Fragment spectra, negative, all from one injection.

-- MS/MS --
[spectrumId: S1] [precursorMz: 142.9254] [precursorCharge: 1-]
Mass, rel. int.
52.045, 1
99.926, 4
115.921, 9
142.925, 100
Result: Tentative composition C3BrN2-. This scan alone may not settle the call. It comes off at 496 s. Energy setting: 40.

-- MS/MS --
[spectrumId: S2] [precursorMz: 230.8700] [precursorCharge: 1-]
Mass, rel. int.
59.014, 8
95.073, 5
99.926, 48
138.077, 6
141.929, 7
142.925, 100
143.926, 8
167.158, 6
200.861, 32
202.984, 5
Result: Reads as inorganic or metal-containing ion. Estimated probability 0.80. It comes off at 497 s. Energy setting: 40.

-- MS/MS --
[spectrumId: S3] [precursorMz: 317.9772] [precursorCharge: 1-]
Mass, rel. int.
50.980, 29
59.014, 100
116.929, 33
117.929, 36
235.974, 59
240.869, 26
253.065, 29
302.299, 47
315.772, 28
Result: Reads as inorganic or metal-containing ion. Estimated probability 0.80. It comes off at 498 s. Energy setting: 40.

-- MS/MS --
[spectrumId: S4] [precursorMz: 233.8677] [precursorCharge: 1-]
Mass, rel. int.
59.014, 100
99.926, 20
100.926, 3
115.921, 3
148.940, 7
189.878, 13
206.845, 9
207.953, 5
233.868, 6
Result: Reads as inorganic or metal-containing ion. Estimated probability 0.80. It comes off at 499 s. Energy setting: 40.

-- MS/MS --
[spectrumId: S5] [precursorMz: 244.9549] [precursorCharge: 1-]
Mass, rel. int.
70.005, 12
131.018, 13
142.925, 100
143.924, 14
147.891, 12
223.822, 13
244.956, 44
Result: Reads as inorganic or metal-containing ion. Estimated probability 0.80. It comes off at 499 s. Energy setting: 40.

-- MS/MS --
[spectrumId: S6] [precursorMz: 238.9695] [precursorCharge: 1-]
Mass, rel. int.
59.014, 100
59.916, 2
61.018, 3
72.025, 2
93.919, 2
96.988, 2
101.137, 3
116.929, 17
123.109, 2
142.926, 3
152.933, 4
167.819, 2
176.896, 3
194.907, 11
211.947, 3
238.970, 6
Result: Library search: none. Formula candidates: C6H7O6S2- 0.29. It comes off at 500 s. Energy setting: 40.

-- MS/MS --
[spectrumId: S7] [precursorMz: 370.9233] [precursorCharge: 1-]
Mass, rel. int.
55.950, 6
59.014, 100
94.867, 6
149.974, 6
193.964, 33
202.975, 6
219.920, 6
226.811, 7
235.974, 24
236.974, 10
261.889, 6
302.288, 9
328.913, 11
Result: Reads as inorganic or metal-containing ion. Estimated probability 0.80. It comes off at 501 s. Energy setting: 40.

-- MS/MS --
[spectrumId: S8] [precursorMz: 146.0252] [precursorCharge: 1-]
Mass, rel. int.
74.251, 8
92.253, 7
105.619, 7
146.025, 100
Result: Tentative composition C8H4NO2-. This scan alone may not settle the call. It comes off at 502 s. Energy setting: 40.

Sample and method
Source: Mus musculus
MS platform: Thermo Q Exactive HF hybrid Orbitrap
Study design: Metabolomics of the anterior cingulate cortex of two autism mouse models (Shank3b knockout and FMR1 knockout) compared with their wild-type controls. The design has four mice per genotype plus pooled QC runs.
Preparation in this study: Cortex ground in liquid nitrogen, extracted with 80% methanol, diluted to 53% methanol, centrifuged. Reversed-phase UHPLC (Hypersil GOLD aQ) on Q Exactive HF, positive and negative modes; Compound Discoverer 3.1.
Strain: C57 (wild-type control for Shank3b)
Material: anterior cingulate cortex
Genotype: wild type
Sample: treatment: WT
Data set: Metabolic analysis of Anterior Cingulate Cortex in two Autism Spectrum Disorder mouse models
